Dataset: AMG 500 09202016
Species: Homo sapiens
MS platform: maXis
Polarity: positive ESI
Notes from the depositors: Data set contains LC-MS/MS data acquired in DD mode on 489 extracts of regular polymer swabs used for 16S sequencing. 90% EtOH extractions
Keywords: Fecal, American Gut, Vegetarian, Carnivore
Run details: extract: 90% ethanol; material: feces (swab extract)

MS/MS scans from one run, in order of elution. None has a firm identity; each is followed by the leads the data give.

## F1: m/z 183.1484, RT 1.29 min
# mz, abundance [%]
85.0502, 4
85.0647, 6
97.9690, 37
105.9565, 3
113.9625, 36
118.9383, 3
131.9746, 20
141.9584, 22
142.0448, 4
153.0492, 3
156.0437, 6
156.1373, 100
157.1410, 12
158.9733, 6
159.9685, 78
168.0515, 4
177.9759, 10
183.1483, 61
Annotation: Likely formula C10H18N2O ([M+H]+, ion C10H19N2O+). Much of the strong signal is not assigned to this ion.

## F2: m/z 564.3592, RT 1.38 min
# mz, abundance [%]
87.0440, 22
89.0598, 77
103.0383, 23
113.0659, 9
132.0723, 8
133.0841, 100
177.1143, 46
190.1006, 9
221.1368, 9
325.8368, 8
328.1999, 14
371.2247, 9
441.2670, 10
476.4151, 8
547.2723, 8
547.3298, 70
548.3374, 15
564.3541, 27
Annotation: Ion formula C24H54NO13+; adduct and structure open. A better scan would help confirm this.
Annotated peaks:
  564.3541 C24H54NO13+ (precursor)
  547.3298 C24H51O13+ (NH3 lost)
  371.2247 C16H35O9+ (C8H19NO4 lost)
  221.1368 C10H21O5+
  177.1143 C11H15NO+•
  103.0383 C4H7O3+
  89.0598 C4H9O2+
  87.0440 C4H7O2+

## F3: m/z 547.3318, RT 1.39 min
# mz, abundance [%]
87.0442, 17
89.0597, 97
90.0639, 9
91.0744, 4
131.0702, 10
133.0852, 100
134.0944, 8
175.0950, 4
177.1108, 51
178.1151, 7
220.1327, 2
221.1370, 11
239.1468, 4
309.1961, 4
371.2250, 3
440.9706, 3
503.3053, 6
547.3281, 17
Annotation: Tentatively dodecaethylene glycol, OCCOCCOCCOCCOCCOCCOCCOCCOCCOCCOCCOCCO (C24H50O13, [M+H]+). Likely class: Organooxygen compounds.
Annotated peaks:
  547.3281 C24H51O13+ (precursor)
  503.3053 C22H47O12+ (C2H4O lost)
  221.1370 C10H21O5+
  177.1108 C8H17O4+
  175.0950 C8H15O4+
  133.0852 C6H13O3+
  131.0702 C6H11O3+
  91.0744 C4H11O2+
  89.0597 C4H9O2+
  87.0442 C4H7O2+
Structure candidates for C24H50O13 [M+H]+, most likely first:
  dodecaethylene glycol, OCCOCCOCCOCCOCCOCCOCCOCCOCCOCCOCCOCCO (68%)
  not listed (32%)

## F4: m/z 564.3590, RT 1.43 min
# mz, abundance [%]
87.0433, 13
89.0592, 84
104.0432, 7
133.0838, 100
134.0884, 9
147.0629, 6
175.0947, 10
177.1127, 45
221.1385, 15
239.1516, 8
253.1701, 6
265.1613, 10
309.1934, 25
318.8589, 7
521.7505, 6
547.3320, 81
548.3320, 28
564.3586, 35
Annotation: Ion formula C24H54NO13+; adduct and structure open. A better scan would help confirm this.
Annotated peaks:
  564.3586 C24H54NO13+ (precursor)
  547.3320 C24H51O13+ (NH3 lost)
  309.1934 C17H27NO4+•
  221.1385 C10H21O5+
  175.0947 C8H15O4+
  89.0592 C4H9O2+
  87.0433 C4H7O2+

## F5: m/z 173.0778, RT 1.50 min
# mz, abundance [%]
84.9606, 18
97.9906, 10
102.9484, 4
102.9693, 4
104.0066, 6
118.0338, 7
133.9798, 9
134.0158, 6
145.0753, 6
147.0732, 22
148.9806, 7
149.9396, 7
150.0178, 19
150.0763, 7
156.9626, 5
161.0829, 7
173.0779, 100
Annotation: Best ion formula, uncertain: C6H14NaO4+. This ion alone may not settle the call.

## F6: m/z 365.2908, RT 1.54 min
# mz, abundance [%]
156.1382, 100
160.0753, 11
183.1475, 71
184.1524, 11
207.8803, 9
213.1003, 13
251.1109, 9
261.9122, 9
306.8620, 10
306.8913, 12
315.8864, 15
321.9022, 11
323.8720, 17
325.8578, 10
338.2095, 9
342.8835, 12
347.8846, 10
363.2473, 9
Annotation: Ion formula C20H37N4O2+; adduct and structure open. A better scan would help confirm this.
Annotated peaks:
  183.1475 C10H19N2O+ (C10H18N2O lost)
  160.0753 C10H10NO+
  156.1382 C9H18NO+

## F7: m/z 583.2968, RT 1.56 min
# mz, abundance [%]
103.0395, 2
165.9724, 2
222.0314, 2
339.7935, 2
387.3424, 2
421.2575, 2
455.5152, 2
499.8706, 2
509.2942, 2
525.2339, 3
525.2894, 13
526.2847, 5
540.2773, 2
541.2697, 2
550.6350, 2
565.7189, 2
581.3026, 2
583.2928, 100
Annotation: Mass differences fit C2H2O3 to 509.2942. Small ions: 103.0395 C4H7O3+.

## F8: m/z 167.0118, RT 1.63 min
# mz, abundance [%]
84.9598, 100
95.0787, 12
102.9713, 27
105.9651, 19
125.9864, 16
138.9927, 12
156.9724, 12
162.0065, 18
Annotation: Reads as inorganic or metal-containing ion.

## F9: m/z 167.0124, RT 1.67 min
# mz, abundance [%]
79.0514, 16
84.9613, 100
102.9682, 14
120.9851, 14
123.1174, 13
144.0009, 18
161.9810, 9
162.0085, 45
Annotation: Reads as inorganic or metal-containing ion.

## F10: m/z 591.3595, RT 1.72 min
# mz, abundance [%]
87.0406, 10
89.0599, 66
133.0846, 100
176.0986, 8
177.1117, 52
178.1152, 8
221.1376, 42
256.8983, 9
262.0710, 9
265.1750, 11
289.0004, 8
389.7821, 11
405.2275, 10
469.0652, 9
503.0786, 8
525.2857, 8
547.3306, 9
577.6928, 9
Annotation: Likely HO-PEG13-OH, OCCOCCOCCOCCOCCOCCOCCOCCOCCOCCOCCOCCOCCO (C26H54O14, [M+H]+). Likely class: Organooxygen compounds.
Annotated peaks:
  547.3306 C24H51O13+ (C2H4O lost)
  525.2857 C24H45O12+ (C2H10O2 lost)
  221.1376 C10H21O5+ from *CCOCCOCCOCCOCCO
  177.1117 C8H17O4+ from *CCOCCOCCOCCO
  133.0846 C6H13O3+ from *CCOCCOCCO
  89.0599 C4H9O2+ from *CCOCCO
Structure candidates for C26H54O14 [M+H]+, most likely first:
  HO-PEG13-OH, OCCOCCOCCOCCOCCOCCOCCOCCOCCOCCOCCOCCOCCO (83%)
  not listed (17%)

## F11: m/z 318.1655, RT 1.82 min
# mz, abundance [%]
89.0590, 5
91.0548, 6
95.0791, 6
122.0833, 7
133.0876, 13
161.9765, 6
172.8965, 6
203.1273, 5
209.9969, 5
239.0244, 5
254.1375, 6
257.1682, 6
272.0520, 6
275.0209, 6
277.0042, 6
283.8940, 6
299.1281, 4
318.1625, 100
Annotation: Small ions: 91.0548 C7H7+, 89.0590 C4H9O2+. Commonly read as 91.0548 (benzyl or tropylium), 89.0590 (polyethylene glycol unit), though other structures fit.

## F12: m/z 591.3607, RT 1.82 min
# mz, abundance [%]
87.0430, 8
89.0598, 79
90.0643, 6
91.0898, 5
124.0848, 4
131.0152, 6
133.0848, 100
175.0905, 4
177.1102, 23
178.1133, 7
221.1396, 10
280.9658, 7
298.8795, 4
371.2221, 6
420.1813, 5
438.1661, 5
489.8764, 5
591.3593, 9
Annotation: Likely HO-PEG13-OH, OCCOCCOCCOCCOCCOCCOCCOCCOCCOCCOCCOCCOCCO (C26H54O14, [M+H]+). A better scan would help confirm this.
Annotated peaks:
  591.3593 C26H55O14+ (precursor)
  133.0848 C6H13O3+ from *CCOCCOCCO
  89.0598 C4H9O2+ from *CCOCCO
  87.0430 C4H7O2+
Structure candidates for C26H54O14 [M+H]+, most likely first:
  HO-PEG13-OH, OCCOCCOCCOCCOCCOCCOCCOCCOCCOCCOCCOCCOCCO (78%)
  not listed (22%)

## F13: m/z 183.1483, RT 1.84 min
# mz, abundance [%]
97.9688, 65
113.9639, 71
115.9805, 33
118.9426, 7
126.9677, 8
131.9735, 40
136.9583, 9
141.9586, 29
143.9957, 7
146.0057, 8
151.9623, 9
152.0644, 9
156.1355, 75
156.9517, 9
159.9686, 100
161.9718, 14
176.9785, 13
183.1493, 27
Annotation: Best ion formula, uncertain: C10H19N2O+. A better scan would help confirm this. Much of the strong signal is not assigned to this ion.

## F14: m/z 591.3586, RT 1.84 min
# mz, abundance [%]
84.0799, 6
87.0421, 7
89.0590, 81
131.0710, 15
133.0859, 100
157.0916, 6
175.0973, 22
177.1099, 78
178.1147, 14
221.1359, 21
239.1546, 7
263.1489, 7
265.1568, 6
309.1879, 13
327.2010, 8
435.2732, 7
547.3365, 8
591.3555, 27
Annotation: Likely HO-PEG13-OH, OCCOCCOCCOCCOCCOCCOCCOCCOCCOCCOCCOCCOCCO (C26H54O14, [M+H]+). A better scan would help confirm this.
Annotated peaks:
  591.3555 C26H55O14+ (precursor)
  327.2010 C14H31O8+ from *OCCOCCOCCOCCOCCOCCOCCO
  309.1879 C14H29O7+ from *CCOCCOCCOCCOCCOCCOCCO
  265.1568 C19H21O+
  263.1489 C12H23O6+
  133.0859 C6H13O3+ from *CCOCCOCCO
  89.0590 C4H9O2+ from *CCOCCO
Structure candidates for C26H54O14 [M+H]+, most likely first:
  HO-PEG13-OH, OCCOCCOCCOCCOCCOCCOCCOCCOCCOCCOCCOCCOCCO (78%)
  not listed (22%)

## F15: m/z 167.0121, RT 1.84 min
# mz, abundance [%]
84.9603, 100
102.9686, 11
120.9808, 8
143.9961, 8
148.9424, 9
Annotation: Reads as inorganic or metal-containing ion.
